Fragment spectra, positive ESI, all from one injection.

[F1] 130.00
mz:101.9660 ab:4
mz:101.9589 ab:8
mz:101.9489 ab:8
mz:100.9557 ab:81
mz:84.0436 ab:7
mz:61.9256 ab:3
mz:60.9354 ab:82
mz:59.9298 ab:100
Reads as inorganic or metal-containing ion. Eluted at 1128 s.

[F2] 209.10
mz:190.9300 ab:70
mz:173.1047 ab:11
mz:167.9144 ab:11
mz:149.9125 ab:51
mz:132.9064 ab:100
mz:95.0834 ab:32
Reads as inorganic or metal-containing ion. A better scan would help confirm this. Eluted at 1129 s.

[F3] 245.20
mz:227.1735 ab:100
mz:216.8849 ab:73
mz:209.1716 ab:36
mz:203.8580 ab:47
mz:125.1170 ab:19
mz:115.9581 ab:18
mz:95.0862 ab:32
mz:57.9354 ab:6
Reads as inorganic or metal-containing ion. A better scan would help confirm this. Eluted at 1129 s.

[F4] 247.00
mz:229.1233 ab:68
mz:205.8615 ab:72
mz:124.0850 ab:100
Reads as inorganic or metal-containing ion. A better scan would help confirm this. Eluted at 1129 s.

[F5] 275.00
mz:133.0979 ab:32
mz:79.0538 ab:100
Reads as inorganic or metal-containing ion. A better scan would help confirm this. Eluted at 1129 s.

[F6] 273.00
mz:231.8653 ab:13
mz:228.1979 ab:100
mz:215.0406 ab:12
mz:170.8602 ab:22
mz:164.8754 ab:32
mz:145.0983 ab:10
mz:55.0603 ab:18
Reads as inorganic or metal-containing ion. A better scan would help confirm this. Eluted at 1129 s.

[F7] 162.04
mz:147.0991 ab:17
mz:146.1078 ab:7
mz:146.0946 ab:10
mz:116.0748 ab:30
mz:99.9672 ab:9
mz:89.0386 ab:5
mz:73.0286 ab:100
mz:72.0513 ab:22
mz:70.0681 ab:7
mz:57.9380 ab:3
No annotation. Eluted at 1129 s.

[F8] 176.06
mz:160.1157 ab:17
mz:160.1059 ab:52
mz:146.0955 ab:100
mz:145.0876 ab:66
Reads as inorganic or metal-containing ion. A better scan would help confirm this. Eluted at 1130 s.

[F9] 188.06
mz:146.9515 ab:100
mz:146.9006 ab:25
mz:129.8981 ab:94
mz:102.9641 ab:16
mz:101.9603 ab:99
Reads as inorganic or metal-containing ion. A better scan would help confirm this. Eluted at 1130 s.

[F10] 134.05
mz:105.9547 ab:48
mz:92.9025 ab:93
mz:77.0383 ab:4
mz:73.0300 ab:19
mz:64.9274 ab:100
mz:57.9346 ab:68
Reads as inorganic or metal-containing ion. Eluted at 1130 s.

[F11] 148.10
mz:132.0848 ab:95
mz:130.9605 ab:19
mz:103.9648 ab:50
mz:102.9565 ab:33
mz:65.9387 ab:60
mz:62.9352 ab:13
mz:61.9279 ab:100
Reads as inorganic or metal-containing ion. Eluted at 1130 s.

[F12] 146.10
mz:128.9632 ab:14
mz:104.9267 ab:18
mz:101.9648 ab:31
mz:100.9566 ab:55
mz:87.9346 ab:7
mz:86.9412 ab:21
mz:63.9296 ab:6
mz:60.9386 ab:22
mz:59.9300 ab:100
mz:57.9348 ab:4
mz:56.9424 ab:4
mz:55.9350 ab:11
Reads as inorganic or metal-containing ion. Eluted at 1130 s.

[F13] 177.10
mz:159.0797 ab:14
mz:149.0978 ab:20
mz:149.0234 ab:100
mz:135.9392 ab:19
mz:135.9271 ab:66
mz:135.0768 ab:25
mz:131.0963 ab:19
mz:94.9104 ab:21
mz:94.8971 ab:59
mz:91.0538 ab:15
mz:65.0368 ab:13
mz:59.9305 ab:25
Unassigned. Eluted at 1131 s.

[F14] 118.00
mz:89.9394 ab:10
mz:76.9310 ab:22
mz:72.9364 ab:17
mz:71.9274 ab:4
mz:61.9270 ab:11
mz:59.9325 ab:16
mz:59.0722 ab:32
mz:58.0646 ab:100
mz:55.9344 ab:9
Reads as inorganic or metal-containing ion. A better scan would help confirm this. Eluted at 1131 s.

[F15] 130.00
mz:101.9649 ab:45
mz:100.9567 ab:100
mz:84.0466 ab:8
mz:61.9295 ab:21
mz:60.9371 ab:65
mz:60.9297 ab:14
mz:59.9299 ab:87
Reads as inorganic or metal-containing ion. Eluted at 1131 s.

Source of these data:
Mass spectrometer: ABI Sciex 5600 TripleTOF
Preparation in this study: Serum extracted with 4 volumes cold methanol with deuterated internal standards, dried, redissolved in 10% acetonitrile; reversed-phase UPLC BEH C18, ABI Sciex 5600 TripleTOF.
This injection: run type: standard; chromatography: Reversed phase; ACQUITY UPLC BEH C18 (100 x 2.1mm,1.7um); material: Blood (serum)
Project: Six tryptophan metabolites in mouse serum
